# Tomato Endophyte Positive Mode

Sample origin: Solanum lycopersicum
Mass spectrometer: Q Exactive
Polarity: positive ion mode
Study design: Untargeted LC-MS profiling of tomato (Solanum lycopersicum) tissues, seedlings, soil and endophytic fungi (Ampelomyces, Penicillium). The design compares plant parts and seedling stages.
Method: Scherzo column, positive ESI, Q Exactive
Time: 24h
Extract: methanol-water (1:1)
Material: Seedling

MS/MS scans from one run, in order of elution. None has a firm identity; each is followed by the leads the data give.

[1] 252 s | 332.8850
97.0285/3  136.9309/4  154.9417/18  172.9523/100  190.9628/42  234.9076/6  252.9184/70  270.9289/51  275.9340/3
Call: Reads as inorganic or metal-containing ion. Confidence 0.80.

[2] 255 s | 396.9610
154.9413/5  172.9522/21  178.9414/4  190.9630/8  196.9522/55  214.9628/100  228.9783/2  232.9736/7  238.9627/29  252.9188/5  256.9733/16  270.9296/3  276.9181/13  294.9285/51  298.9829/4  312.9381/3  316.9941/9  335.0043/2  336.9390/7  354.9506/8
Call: Reads as inorganic or metal-containing ion. Confidence 0.80.

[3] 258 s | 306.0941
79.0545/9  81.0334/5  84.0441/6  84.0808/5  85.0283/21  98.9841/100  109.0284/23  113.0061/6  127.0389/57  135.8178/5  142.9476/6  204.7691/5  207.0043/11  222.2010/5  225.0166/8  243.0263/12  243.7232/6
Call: Low-mass fragments fit 127.0389 C6H7O3+, 109.0284 C6H5O2+, 85.0283 C4H5O2+, 84.0808 C5H10N+, 84.0441 C4H6NO+, 79.0545 C6H7+. Tentative formulas, best first: C10H21KNO7+, score 0.16; C13H17NNaO6+, score 0.12. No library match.

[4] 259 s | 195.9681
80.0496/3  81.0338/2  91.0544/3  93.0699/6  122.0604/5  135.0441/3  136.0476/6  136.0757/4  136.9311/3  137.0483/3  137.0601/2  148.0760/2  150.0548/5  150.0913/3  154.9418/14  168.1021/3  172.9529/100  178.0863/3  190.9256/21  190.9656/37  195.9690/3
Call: Reads as inorganic or metal-containing ion. A better scan would help confirm this. Confidence 0.78.

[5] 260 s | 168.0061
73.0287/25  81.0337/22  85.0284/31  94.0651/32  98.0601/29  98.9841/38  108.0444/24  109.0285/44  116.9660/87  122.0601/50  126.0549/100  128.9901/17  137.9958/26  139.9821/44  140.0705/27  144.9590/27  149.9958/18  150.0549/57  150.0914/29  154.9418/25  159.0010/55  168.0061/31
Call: Mass differences fit H2O to 149.9958, CH2O to 137.9958. Low-mass fragments fit 85.0284 C4H5O2+, 73.0287 C3H5O2+. No confident formula. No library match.

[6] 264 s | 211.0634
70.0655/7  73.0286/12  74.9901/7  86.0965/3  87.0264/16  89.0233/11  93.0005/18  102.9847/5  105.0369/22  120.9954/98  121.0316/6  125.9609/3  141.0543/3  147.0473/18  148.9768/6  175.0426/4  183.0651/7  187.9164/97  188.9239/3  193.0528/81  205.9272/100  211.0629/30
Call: C7H15O5S+; most likely C7H14O5S as [M+H]+. No structure assigned. Confidence 0.89.
Fragment ions: 211.0629 precursor; 193.0528 C7H13O4S+ loss of H2O; 175.0426 C7H11O3S+ loss of 2 H2O; 147.0473 C6H11O2S+ loss of CH2O2 + H2O; 121.0316 C4H9O2S+ loss of C3H6O3; 120.9954 C3H5O3S+ loss of C4H10O2; 105.0369 C4H9OS+; 102.9847 C3H3O2S+; 93.0005 C2H5O2S+; 89.0233 C3H5O3+; 87.0264 C4H7S+; 74.9901 C2H3OS+; 73.0286 C3H5O2+

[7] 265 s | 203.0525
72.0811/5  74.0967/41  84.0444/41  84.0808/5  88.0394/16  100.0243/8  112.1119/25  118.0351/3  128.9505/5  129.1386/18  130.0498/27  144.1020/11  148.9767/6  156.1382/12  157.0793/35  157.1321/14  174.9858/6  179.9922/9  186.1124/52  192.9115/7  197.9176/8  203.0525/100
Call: Ion formula probably C6H12NaO6+. A better scan would help confirm this. Some main peaks are unassigned, so the spectrum may be mixed.

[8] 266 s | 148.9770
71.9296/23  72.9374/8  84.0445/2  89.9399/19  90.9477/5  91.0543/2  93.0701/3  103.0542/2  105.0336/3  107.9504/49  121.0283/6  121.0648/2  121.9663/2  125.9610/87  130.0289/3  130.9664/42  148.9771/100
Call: Probably not a sample metabolite as such: iron adduct ion, FeC2H7NO3+. Confidence 0.97.

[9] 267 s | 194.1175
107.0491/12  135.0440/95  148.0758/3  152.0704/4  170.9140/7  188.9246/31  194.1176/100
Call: Tentatively (4-carboxyphenyl)methyl-trimethylazanium, C[N+](C)(C)Cc1ccc(C(=O)O)cc1 (C11H16NO2, [M]+). Confidence 0.53.
Ranked candidates for C11H16NO2 [M]+: (4-carboxyphenyl)methyl-trimethylazanium, C[N+](C)(C)Cc1ccc(C(=O)O)cc1 53%; (3-carboxyphenyl)methyl-trimethylazanium, C[N+](C)(C)Cc1cccc(C(=O)O)c1 3%; none of these 44%
Fragment ions: 194.1176 precursor; 135.0440 C8H7O2+ loss of C3H9N; 107.0491 C7H7O+ loss of C4H9NO

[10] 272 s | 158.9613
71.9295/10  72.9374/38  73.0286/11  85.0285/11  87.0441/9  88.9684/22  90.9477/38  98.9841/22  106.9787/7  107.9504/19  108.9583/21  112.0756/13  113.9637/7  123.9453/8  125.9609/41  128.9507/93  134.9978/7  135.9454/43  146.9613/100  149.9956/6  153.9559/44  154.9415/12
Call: Reads as inorganic or metal-containing ion. Confidence 0.80.

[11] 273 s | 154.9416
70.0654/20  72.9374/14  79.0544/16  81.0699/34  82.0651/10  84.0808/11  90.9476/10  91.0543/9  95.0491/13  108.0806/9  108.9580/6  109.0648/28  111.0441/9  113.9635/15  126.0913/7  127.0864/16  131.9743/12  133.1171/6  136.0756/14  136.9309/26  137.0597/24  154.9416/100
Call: Mass differences fit H2O to 136.9309. No confident formula. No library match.

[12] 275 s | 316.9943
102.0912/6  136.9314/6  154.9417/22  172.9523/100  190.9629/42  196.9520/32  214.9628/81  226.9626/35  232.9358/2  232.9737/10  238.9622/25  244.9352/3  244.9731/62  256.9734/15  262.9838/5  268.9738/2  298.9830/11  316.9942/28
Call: Reads as inorganic or metal-containing ion. Confidence 0.80.

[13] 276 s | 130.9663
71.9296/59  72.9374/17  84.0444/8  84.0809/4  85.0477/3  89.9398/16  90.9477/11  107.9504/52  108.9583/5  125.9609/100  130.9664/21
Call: Reads as inorganic or metal-containing ion. Confidence 0.80.

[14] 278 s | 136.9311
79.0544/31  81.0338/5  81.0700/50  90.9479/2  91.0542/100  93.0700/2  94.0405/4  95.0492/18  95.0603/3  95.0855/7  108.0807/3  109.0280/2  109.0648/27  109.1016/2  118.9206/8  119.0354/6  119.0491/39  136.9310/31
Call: No confident formula. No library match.

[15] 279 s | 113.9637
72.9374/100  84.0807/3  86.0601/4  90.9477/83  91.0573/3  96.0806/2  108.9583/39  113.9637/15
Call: Probably not a sample metabolite as such: iron adduct ion, FeC2H4NO+. Confidence 0.97.
